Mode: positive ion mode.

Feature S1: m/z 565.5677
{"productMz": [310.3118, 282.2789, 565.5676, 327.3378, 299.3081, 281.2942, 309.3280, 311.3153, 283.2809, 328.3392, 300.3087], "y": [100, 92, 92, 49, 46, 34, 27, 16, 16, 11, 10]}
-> [M+H]+ of C36H72N2O2; probably N-[2-(hexadecanoylamino)ethyl]octadecanamide, CCCCCCCCCCCCCCCCCC(=O)NCCNC(=O)CCCCCCCCCCCCCCC or a near isomer. Likely class: Fatty Acyls. Estimated probability 0.73. RT 572 s.
Ranked candidates for C36H72N2O2 [M+H]+: 73% N-[2-(hexadecanoylamino)ethyl]octadecanamide, CCCCCCCCCCCCCCCCCC(=O)NCCNC(=O)CCCCCCCCCCCCCCC | 27% none of these
Assigned peaks: 565.5676: C36H73N2O2+ (precursor) | 327.3378: C20H43N2O+ | 310.3118: C20H40NO+ | 282.2789: C18H36NO+ | 281.2942: C18H37N2+

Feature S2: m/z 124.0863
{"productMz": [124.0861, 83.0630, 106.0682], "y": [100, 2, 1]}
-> The ion is C6H10N3+. This scan alone may not settle the call. RT 587 s.

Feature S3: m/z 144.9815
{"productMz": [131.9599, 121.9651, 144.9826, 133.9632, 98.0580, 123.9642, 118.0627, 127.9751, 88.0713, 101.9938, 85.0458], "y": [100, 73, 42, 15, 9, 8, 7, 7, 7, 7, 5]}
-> Likely inorganic or metal-containing ion. Estimated probability 0.80. RT 552 s.

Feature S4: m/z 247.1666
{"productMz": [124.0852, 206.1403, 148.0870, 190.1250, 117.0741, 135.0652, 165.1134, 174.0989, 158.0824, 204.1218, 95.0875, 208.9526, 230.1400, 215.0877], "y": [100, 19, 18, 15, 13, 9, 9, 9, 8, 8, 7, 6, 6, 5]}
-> Ion formula probably C12H19N6+. This scan alone may not settle the call. Much of the strong signal is not assigned to this ion. RT 598 s.

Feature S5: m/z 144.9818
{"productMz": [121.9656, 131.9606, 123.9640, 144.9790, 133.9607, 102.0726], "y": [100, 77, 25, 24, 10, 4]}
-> Likely inorganic or metal-containing ion. Estimated probability 0.80. RT 584 s.

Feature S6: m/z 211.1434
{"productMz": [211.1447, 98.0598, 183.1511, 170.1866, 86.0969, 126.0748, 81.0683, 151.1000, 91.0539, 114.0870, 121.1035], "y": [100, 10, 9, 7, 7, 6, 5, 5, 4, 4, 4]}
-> [M+H]+ of C11H18N2O2; a weak lead is Cyclo(proline-leucine), CC(C)CC1NC(=O)C2CCCN2C1=O or something close to it. RT 567 s.

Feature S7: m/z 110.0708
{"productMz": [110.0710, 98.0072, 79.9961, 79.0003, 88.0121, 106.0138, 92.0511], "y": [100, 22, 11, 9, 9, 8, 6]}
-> Ion formula probably C5H8N3+. RT 556 s.

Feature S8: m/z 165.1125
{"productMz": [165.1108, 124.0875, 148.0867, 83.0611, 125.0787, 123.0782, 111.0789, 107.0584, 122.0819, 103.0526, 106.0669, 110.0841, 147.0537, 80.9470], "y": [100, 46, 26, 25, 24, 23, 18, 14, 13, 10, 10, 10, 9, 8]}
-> The ion at 83.0611 would be the monomer if this is a proton-bound dimer. Tentative formulas, best first: C8H13N4+ 0.85. The first would be C8H12N4 as [M+H]+. Assuming C8H13N4+: assigned ions: 148.0867 C8H10N3+, 124.0875 C6H10N3+, 83.0611 C4H7N2+. Mass differences fit NH3 to 148.0867. RT 597 s.

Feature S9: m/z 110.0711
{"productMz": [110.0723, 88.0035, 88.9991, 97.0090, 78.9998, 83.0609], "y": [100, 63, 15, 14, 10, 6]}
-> Likely formula C5H7N3 ([M+H]+, ion C5H8N3+). RT 555 s.

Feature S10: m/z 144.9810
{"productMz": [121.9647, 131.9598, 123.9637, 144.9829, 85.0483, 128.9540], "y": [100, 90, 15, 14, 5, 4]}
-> Likely inorganic or metal-containing ion. Estimated probability 0.80. RT 582 s.

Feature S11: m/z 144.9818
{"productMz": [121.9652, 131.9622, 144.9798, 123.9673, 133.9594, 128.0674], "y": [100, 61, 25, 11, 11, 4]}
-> Likely inorganic or metal-containing ion. Estimated probability 0.80. RT 551 s.

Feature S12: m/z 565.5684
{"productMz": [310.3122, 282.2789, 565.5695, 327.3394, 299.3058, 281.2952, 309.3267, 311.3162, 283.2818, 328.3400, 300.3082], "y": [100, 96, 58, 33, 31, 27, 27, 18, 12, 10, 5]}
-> The ion is C36H73N2O2+. Likely class: Fatty Acyls. This scan alone may not settle the call. Estimated probability 0.97. RT 572 s.
Assigned peaks: 565.5695: C36H73N2O2+ (precursor) | 309.3267: C20H41N2+ | 299.3058: C18H39N2O+ | 282.2789: C18H36NO+ | 281.2952: C18H37N2+

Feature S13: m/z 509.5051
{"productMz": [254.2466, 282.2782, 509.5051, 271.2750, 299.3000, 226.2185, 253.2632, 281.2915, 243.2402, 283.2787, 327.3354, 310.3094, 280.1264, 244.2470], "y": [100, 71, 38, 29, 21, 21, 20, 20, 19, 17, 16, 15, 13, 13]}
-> Likely formula C32H64N2O2 ([M+H]+, ion C32H65N2O2+). Likely class: Fatty Acyls. This scan alone may not settle the call. Estimated probability 0.89. RT 561 s.
Ranked candidates for C32H64N2O2 [M+H]+: 45% N-[2-(tetradecanoylamino)ethyl]hexadecanamide, CCCCCCCCCCCCCCCC(=O)NCCNC(=O)CCCCCCCCCCCCC | 55% none of these
Assigned peaks: 509.5051: C32H65N2O2+ (precursor) | 327.3354: C20H43N2O+ | 310.3094: C20H40NO+ | 282.2782: C18H36NO+ | 271.2750: C16H35N2O+ | 254.2466: C16H32NO+ | 253.2632: C16H33N2+

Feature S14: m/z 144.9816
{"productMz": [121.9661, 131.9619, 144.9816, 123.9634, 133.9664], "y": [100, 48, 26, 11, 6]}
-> Likely inorganic or metal-containing ion. Estimated probability 0.80. RT 585 s.

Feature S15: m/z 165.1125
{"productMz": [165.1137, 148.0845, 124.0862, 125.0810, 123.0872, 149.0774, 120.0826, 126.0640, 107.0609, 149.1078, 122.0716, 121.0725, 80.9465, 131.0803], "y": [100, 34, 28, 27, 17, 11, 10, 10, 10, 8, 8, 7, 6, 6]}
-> Ion formula probably C8H13N4+. This scan alone may not settle the call. RT 598 s.

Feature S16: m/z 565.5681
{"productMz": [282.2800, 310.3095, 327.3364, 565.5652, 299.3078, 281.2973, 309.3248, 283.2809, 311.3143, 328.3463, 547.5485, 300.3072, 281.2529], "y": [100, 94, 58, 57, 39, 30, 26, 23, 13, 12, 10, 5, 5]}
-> [M+H]+ of C36H72N2O2; probably N-[2-(hexadecanoylamino)ethyl]octadecanamide, CCCCCCCCCCCCCCCCCC(=O)NCCNC(=O)CCCCCCCCCCCCCCC or a near isomer. Estimated probability 0.72. RT 571 s.
Ranked candidates for C36H72N2O2 [M+H]+: 72% N-[2-(hexadecanoylamino)ethyl]octadecanamide, CCCCCCCCCCCCCCCCCC(=O)NCCNC(=O)CCCCCCCCCCCCCCC | 28% none of these
Assigned peaks: 565.5652: C36H73N2O2+ (precursor) | 327.3364: C20H43N2O+ | 310.3095: C20H40NO+ | 309.3248: C20H41N2+ | 282.2800: C18H36NO+

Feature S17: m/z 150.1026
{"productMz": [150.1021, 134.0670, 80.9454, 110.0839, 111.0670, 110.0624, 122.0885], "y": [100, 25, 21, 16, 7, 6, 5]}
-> Ion formula probably C8H12N3+. This scan alone may not settle the call. RT 597 s.

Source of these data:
Species named by the depositors: Homo sapiens
Mass spectrometer: maXis
Run details: material: culture supernatant; setting: aerobic; strain: Staphylococcus epidermidis NIHLM001; medium: reinforced clostridial medium; extract: SPE, 100% methanol elution; method: C18 reverse phase, positive ESI, maXis Impact HD
Title: HMP cultures full set
Tags: bacteria, cultures, gut
